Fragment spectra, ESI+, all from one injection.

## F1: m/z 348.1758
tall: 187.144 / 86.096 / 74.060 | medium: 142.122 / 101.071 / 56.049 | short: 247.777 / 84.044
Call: Tentatively Thr-Ile-Asp, CCC(C)C(NC(=O)C(N)C(C)O)C(=O)NC(CC(=O)O)C(=O)O or a related isomer (C14H25N3O7, [M+H]+). Likely class: Polypeptides. Elutes at 533 s. Collision energy 50.
Assigned peaks: 187.144 = C9H19N2O2+ | 142.122 = C8H16NO+ | 101.071 = C4H9N2O+ | 86.096 = C5H12N+ | 84.044 = C4H6NO+ | 74.060 = C3H8NO+ | 56.049 = C3H6N+
Candidates for C14H25N3O7 [M+H]+, with the chance of each: Thr-Ile-Asp, CCC(C)C(NC(=O)C(N)C(C)O)C(=O)NC(CC(=O)O)C(=O)O: 59% | Thr-Leu-Asp, CC(C)CC(NC(=O)C(N)C(C)O)C(=O)NC(CC(=O)O)C(=O)O: 3% | something else: 38%

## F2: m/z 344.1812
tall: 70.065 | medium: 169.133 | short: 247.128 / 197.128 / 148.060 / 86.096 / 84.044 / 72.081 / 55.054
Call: [M+H]+ of C15H25N3O6; probably Pro-Val-Glu, CC(C)C(NC(=O)C1CCCN1)C(=O)NC(CCC(=O)O)C(=O)O or a near isomer. Elutes at 534 s. Collision energy 50.
Assigned peaks: 169.133 = C9H17N2O+ | 72.081 = C4H10N+ | 70.065 = C4H8N+
Candidates for C15H25N3O6 [M+H]+, with the chance of each: Pro-Val-Glu, CC(C)C(NC(=O)C1CCCN1)C(=O)NC(CCC(=O)O)C(=O)O: 73% | something else: 27%

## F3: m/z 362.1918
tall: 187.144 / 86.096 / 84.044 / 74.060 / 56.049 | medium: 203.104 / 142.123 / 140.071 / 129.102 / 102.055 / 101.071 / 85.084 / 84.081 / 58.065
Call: Tentatively Thr-Glu-Ile, CCC(C)C(NC(=O)C(CCC(=O)O)NC(=O)C(N)C(C)O)C(=O)O or a related isomer (C15H27N3O7, [M+H]+). Elutes at 534 s. Collision energy 50.
Assigned peaks: 187.144 = C9H19N2O2+ | 142.123 = C8H16NO+ | 140.071 = C7H10NO2+ | 129.102 = C6H13N2O+ | 102.055 = C4H8NO2+ | 101.071 = C4H9N2O+ | 86.096 = C5H12N+ | 84.081 = C5H10N+ | 84.044 = C4H6NO+ | 74.060 = C3H8NO+ | 58.065 = C3H8N+ | 56.049 = C3H6N+
Candidates for C15H27N3O7 [M+H]+, with the chance of each: Thr-Glu-Ile, CCC(C)C(NC(=O)C(CCC(=O)O)NC(=O)C(N)C(C)O)C(=O)O: 17% | Thr-Ile-Glu, CCC(C)C(NC(=O)C(N)C(C)O)C(=O)NC(CCC(=O)O)C(=O)O: 3% | something else: 80%

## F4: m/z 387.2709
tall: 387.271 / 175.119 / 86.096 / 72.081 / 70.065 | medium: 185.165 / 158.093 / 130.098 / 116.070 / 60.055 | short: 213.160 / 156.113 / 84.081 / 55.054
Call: Tentatively VIR, CCC(C)C(NC(=O)C(N)C(C)C)C(=O)NC(CCCN=C(N)N)C(=O)O or a related isomer (C17H34N6O4, [M+H]+). Likely class: Polypeptides. Elutes at 534 s. Collision energy 50.
Assigned peaks: 387.271 = C17H35N6O4+ precursor | 213.160 = C11H21N2O2+ | 185.165 = C10H21N2O+ | 175.119 = C6H15N4O2+ | 158.093 = C6H12N3O2+ | 156.113 = C7H14N3O+ | 130.098 = C5H12N3O+ | 116.070 = C5H10NO2+ | 86.096 = C5H12N+ | 84.081 = C5H10N+ | 72.081 = C4H10N+ | 70.065 = C4H8N+ | 55.054 = C4H7+
Candidates for C17H34N6O4 [M+H]+, with the chance of each: VIR, CCC(C)C(NC(=O)C(N)C(C)C)C(=O)NC(CCCN=C(N)N)C(=O)O: 18% | valylleucylarginine, CC(C)CC(NC(=O)C(N)C(C)C)C(=O)NC(CCCN=C(N)N)C(=O)O: 10% | something else: 72%

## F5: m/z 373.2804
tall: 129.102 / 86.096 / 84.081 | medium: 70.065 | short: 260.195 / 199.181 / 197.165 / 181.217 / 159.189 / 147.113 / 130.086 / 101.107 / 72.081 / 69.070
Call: Tentatively Leu-Lys-Leu, CC(C)CC(N)C(=O)NC(CCCCN)C(=O)NC(CC(C)C)C(=O)O or a related isomer (C18H36N4O4, [M+H]+). Likely class: Polypeptides. Elutes at 534 s. Collision energy 50.
Assigned peaks: 199.181 = C11H23N2O+ | 197.165 = C11H21N2O+ | 147.113 = C6H15N2O2+ | 130.086 = C6H12NO2+ | 129.102 = C6H13N2O+ | 101.107 = C5H13N2+ | 86.096 = C5H12N+ | 84.081 = C5H10N+ | 72.081 = C4H10N+ | 70.065 = C4H8N+ | 69.070 = C5H9+

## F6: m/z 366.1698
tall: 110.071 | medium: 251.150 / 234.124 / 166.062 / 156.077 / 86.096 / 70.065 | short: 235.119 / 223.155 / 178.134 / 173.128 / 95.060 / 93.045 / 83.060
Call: Ion C14H28N3O6S+, likely [M+H]+ of C14H27N3O6S; structure open. Likely class: Polypeptides. A better scan would help confirm this. The spectrum may be mixed. Elutes at 534 s. Collision energy 50.
Assigned peaks: 234.124 = C12H16N3O2+ | 178.134 = C10H16N3+ | 166.062 = C7H8N3O2+ | 156.077 = C6H10N3O2+ | 110.071 = C5H8N3+ | 95.060 = C5H7N2+ | 86.096 = C5H12N+ | 83.060 = C4H7N2+ | 70.065 = C4H8N+
Candidates for C14H27N3O6S [M+H]+, with the chance of each: CC(C)C(NC(=O)C(N)C(C)O)C(=O)NC(CCS(C)=O)C(=O)O (in silico): 14% | something else: 86%

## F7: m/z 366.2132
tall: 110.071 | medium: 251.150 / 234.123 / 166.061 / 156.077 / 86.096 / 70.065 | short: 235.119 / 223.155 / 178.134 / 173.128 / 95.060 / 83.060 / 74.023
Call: Tentatively CCC(C)C(NC(=O)C(Cc1cnc[nH]1)NC(=O)C1CCCN1)C(=O)O or a related isomer (C17H27N5O4, [M+H]+). Likely class: Carboxylic acids and derivatives. Elutes at 535 s. Collision energy 50.
Assigned peaks: 251.150 = C12H19N4O2+ | 235.119 = C11H15N4O2+ | 234.123 = C12H16N3O2+ | 223.155 = C11H19N4O+ | 178.134 = C10H16N3+ | 173.128 = C8H17N2O2+ | 166.061 = C7H8N3O2+ | 156.077 = C6H10N3O2+ | 110.071 = C5H8N3+ | 95.060 = C5H7N2+ | 86.096 = C5H12N+ | 83.060 = C4H7N2+ | 74.023 = C2H4NO2+ | 70.065 = C4H8N+
Candidates for C17H27N5O4 [M+H]+, with the chance of each: CC(C)CC(NC(=O)C(Cc1cnc[nH]1)NC(=O)C1CCCN1)C(=O)O: 29% | CCC(C)C(NC(=O)C(Cc1cnc[nH]1)NC(=O)C1CCCN1)C(=O)O: 14% | something else: 57%

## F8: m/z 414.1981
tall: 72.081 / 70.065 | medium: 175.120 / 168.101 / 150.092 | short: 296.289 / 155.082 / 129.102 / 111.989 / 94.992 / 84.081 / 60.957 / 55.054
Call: Ion C17H28N5O7+, likely [M+H]+ of C17H27N5O7; structure open. Likely class: Polypeptides. A better scan would help confirm this. Elutes at 535 s. Collision energy 50.
Assigned peaks: 168.101 = C9H14NO2+ | 155.082 = C7H11N2O2+ | 150.092 = C9H12NO+ | 129.102 = C6H13N2O+ | 84.081 = C5H10N+ | 72.081 = C4H10N+ | 70.065 = C4H8N+ | 55.054 = C4H7+

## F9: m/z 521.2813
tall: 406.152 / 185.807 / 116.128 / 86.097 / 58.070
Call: Tentative composition C22H41N4O10+. Another ion of the same compound would help confirm this. Much of the strong signal is not assigned to this ion. Elutes at 535 s. Collision energy 50.

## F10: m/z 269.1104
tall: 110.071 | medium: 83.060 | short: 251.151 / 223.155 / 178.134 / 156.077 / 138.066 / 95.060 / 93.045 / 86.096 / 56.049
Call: The ion is C10H18N2NaO5+. Another ion of the same compound would help confirm this. The spectrum may be mixed. Elutes at 535 s. Collision energy 50.

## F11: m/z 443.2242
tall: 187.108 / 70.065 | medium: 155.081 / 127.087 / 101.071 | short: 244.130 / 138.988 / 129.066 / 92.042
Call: Ion C18H31N6O7+, likely [M+H]+ of C18H30N6O7; structure open. Likely class: Polypeptides. Elutes at 535 s. Collision energy 50.
Assigned peaks: 187.108 = C8H15N2O3+ | 155.081 = C7H11N2O2+ | 129.066 = C5H9N2O2+ | 127.087 = C6H11N2O+ | 101.071 = C4H9N2O+ | 70.065 = C4H8N+
Candidates for C18H30N6O7 [M+H]+, with the chance of each: CC(N)C(=O)NCC(=O)NC(C)C(=O)NCC(=O)N1CCCC1C(=O)NC(C)C(=O)O (in silico): 6% | CC(NC(=O)C1CCCN1C(=O)CNC(=O)C(C)NC(=O)C(C)NC(=O)CN)C(=O)O (in silico): 5% | something else: 89%

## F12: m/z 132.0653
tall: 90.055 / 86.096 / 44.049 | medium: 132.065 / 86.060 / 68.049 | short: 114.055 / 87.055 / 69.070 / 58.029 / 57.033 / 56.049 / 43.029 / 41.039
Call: The ion is C5H10NO3+. Likely class: Carboxylic acids and derivatives. The spectrum may be mixed. Elutes at 536 s. Collision energy 50.
Assigned peaks: 132.065 = C5H10NO3+ precursor | 90.055 = C3H8NO2+ (loss of C2H2O) | 86.060 = C4H8NO+ (loss of CH2O2) | 68.049 = C4H6N+ (loss of CH2O2 + H2O) | 57.033 = C3H5O+ (loss of C2H5NO2) | 44.049 = C2H6N+ (loss of C3H4O3)

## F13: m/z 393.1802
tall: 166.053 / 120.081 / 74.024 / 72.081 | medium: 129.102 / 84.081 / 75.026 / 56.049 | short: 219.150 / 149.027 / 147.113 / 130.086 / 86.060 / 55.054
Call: Tentative composition C15H29N4O6S+. Elutes at 536 s. Collision energy 50.
Assigned peaks: 219.150 = C13H19N2O+ | 166.053 = C5H12NO3S+ | 149.027 = C5H9O3S+ | 147.113 = C6H15N2O2+ | 130.086 = C6H12NO2+ | 129.102 = C6H13N2O+ | 120.081 = C8H10N+ | 86.060 = C4H8NO+ | 84.081 = C5H10N+ | 74.024 = C2H4NO2+ | 72.081 = C4H10N+ | 56.049 = C3H6N+ | 55.054 = C4H7+

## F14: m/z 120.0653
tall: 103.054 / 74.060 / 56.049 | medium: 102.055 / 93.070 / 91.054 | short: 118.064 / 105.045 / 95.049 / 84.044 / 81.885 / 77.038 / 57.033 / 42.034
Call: The ion is C4H10NO3+. Elutes at 536 s. Collision energy 50.

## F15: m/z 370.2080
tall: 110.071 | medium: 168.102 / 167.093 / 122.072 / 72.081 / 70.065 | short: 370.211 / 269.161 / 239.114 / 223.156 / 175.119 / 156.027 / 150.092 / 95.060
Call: Tentatively CCC(C)C(N)C(=O)NC(Cc1cnc[nH]1)C(=O)NC(C(=O)O)C(C)O or a related isomer (C16H27N5O5, [M+H]+). Elutes at 536 s. Collision energy 50.
Assigned peaks: 370.211 = C16H28N5O5+ precursor | 269.161 = C12H21N4O3+ | 239.114 = C10H15N4O3+ | 223.156 = C11H19N4O+ | 175.119 = C6H15N4O2+ | 168.102 = C9H14NO2+ | 167.093 = C7H11N4O+ | 150.092 = C9H12NO+ | 122.072 = C6H8N3+ | 110.071 = C5H8N3+ | 95.060 = C5H7N2+ | 72.081 = C4H10N+ | 70.065 = C4H8N+

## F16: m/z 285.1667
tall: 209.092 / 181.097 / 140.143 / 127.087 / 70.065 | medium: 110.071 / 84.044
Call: Ion C11H21N6O3+, likely [M+H]+ of C11H20N6O3; structure open. A better scan would help confirm this. Elutes at 536 s. Collision energy 50.
Assigned peaks: 181.097 = C9H13N2O2+ | 127.087 = C6H11N2O+ | 110.071 = C5H8N3+ | 84.044 = C4H6NO+ | 70.065 = C4H8N+
Candidates for C11H20N6O3 [M+H]+, with the chance of each: N=C(N)NCCCC1NC(=O)C(CCC(N)=O)NC1=O (in silico): 12% | something else: 88%

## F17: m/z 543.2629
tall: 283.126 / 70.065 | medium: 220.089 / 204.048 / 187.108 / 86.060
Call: [2M+Na]+ of C11H20N2O5; probably Leu-Glu, CC(C)CC(N)C(=O)NC(CCC(=O)O)C(=O)O or a near isomer. Another ion of the same compound would help confirm this. Elutes at 536 s. Collision energy 50.
Assigned peaks: 283.126 = C11H20N2NaO5+ | 220.089 = C5H15N3NaO5+ | 204.048 = C5H11NNaO6+ | 187.108 = C8H15N2O3+ | 86.060 = C4H8NO+ | 70.065 = C4H8N+

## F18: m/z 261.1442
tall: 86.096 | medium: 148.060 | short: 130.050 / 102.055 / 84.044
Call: [M+H]+ of C11H20N2O5; probably Leu-Glu, CC(C)CC(N)C(=O)NC(CCC(=O)O)C(=O)O or a near isomer. Likely class: Carboxylic acids and derivatives. Elutes at 537 s. Collision energy 50.
Assigned peaks: 148.060 = C5H10NO4+ | 130.050 = C5H8NO3+ | 86.096 = C5H12N+ | 84.044 = C4H6NO+
Candidates for C11H20N2O5 [M+H]+, with the chance of each: Leu-Glu, CC(C)CC(N)C(=O)NC(CCC(=O)O)C(=O)O: 88% | something else: 12%

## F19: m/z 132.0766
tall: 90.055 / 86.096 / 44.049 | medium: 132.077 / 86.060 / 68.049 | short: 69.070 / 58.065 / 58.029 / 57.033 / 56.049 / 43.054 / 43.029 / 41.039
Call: The ion is C4H10N3O2+. The spectrum may be mixed. Elutes at 537 s. Collision energy 50.

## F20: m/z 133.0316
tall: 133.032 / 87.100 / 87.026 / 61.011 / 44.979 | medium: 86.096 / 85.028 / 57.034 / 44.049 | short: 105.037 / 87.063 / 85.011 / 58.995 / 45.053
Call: Losses from the precursor: CH2O2 to 87.026. By mass alone: 85.028 C4H5O2+, 57.034 C3H5O+. The spectrum may be mixed. Elutes at 537 s. Collision energy 50.

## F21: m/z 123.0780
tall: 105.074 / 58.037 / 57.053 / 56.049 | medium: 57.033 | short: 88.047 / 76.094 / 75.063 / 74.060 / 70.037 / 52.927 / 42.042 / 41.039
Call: By mass alone: 57.033 C3H5O+, 56.049 C3H6N+. The spectrum may be mixed. Elutes at 537 s. Collision energy 50.

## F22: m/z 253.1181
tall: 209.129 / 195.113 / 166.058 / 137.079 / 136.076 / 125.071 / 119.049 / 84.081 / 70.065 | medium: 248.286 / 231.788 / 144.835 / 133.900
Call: Ion C12H17N2O4+, likely [M+H]+ of C12H16N2O4; structure open. Elutes at 537 s. Collision energy 50.
Assigned peaks: 209.129 = C11H17N2O2+ (loss of CO2) | 195.113 = C10H15N2O2+ (loss of C2H2O2) | 136.076 = C8H10NO+ | 125.071 = C6H9N2O+ | 119.049 = C8H7O+ | 84.081 = C5H10N+ | 70.065 = C4H8N+
Candidates for C12H16N2O4 [M+H]+, with the chance of each: CC(N)C(=O)NC(Cc1ccc(O)cc1)C(=O)O: 40% | H-Beta-Ala-Tyr-OH, NCCC(=O)NC(Cc1ccc(O)cc1)C(=O)O: 3% | something else: 57%

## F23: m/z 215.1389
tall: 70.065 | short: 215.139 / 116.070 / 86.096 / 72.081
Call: [M+H]+ of C10H18N2O3; probably H-Pro-Val-OH, CC(C)C(NC(=O)C1CCCN1)C(=O)O or a near isomer. Likely class: Carboxylic acids and derivatives. Elutes at 538 s. Collision energy 50.
Assigned peaks: 215.139 = C10H19N2O3+ precursor | 70.065 = C4H8N+
Candidates for C10H18N2O3 [M+H]+, with the chance of each: H-Pro-Val-OH, CC(C)C(NC(=O)C1CCCN1)C(=O)O: 78% | something else: 22%

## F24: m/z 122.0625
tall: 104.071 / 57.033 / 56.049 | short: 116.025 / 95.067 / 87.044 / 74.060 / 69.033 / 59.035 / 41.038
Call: By mass alone: 74.060 C3H8NO+. The spectrum may be mixed. Elutes at 538 s. Collision energy 50.

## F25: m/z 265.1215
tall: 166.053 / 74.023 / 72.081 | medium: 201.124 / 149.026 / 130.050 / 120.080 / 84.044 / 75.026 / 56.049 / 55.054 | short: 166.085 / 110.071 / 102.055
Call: Tentatively CC(C)C(N)C(=O)NC(CC[S+](C)[O-])C(=O)O or a related isomer (C10H20N2O4S, [M+H]+). Elutes at 538 s. Collision energy 50.
Assigned peaks: 201.124 = C9H17N2O3+ (loss of CH4OS) | 166.053 = C5H12NO3S+ (loss of C5H9NO) | 149.026 = C5H9O3S+ | 130.050 = C5H8NO3+ | 120.080 = C8H10N+ | 102.055 = C4H8NO2+ | 84.044 = C4H6NO+ | 74.023 = C2H4NO2+ | 72.081 = C4H10N+ | 56.049 = C3H6N+ | 55.054 = C4H7+
Candidates for C10H20N2O4S [M+H]+, with the chance of each: CC(C)C(N)C(=O)NC(CC[S+](C)[O-])C(=O)O: 65% | something else: 35%

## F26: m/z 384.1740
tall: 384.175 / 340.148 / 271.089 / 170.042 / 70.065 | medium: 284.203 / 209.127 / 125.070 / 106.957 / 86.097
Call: Tentatively Thr-Ile-Glu, CCC(C)C(NC(=O)C(N)C(C)O)C(=O)NC(CCC(=O)O)C(=O)O or a related isomer (C15H27N3O7, [M+Na]+). Elutes at 538 s. Collision energy 50.
Assigned peaks: 384.175 = C15H27N3NaO7+ precursor | 340.148 = C13H23N3NaO6+ (loss of C2H4O) | 271.089 = C9H16N2NaO6+ | 170.042 = C5H9NNaO4+ | 125.070 = C6H9N2O+ | 86.097 = C5H12N+ | 70.065 = C4H8N+

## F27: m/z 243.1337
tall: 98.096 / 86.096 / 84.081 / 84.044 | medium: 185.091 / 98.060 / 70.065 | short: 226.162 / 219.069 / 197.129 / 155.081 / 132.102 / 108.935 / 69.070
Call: The ion is C11H19N2O4+. A better scan would help confirm this. Elutes at 538 s. Collision energy 50.
Assigned peaks: 197.129 = C10H17N2O2+ (loss of CH2O2) | 185.091 = C8H13N2O3+ (loss of C3H6O) | 155.081 = C7H11N2O2+ (loss of C4H8O2) | 132.102 = C6H14NO2+ | 98.096 = C6H12N+ | 98.060 = C5H8NO+ | 86.096 = C5H12N+ | 84.081 = C5H10N+ | 84.044 = C4H6NO+ | 70.065 = C4H8N+ | 69.070 = C5H9+

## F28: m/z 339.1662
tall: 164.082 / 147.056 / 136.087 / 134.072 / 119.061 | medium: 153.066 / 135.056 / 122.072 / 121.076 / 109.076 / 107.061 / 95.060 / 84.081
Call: Losses from the precursor: C8H13NO5 to 136.087. By mass alone: 121.076 C7H9N2+, 119.061 C7H7N2+, 109.076 C6H9N2+, 107.061 C6H7N2+, 95.060 C5H7N2+, 84.081 C5H10N+. Elutes at 538 s. Collision energy 50.

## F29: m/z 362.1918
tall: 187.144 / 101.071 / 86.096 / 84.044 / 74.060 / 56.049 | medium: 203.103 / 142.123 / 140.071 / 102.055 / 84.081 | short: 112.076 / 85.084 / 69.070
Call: Tentatively Thr-Glu-Ile, CCC(C)C(NC(=O)C(CCC(=O)O)NC(=O)C(N)C(C)O)C(=O)O or a related isomer (C15H27N3O7, [M+H]+). Elutes at 539 s. Collision energy 50.
Assigned peaks: 203.103 = C8H15N2O4+ | 187.144 = C9H19N2O2+ | 142.123 = C8H16NO+ | 140.071 = C7H10NO2+ | 112.076 = C6H10NO+ | 102.055 = C4H8NO2+ | 101.071 = C4H9N2O+ | 86.096 = C5H12N+ | 84.081 = C5H10N+ | 84.044 = C4H6NO+ | 74.060 = C3H8NO+ | 69.070 = C5H9+ | 56.049 = C3H6N+
Candidates for C15H27N3O7 [M+H]+, with the chance of each: Thr-Glu-Ile, CCC(C)C(NC(=O)C(CCC(=O)O)NC(=O)C(N)C(C)O)C(=O)O: 17% | Thr-Ile-Glu, CCC(C)C(NC(=O)C(N)C(C)O)C(=O)NC(CCC(=O)O)C(=O)O: 3% | something else: 80%

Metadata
Mass spectrometer: Thermo Orbitrap Exploris 240
Run type: pooled QC
This injection: material: Bacterial cells
Data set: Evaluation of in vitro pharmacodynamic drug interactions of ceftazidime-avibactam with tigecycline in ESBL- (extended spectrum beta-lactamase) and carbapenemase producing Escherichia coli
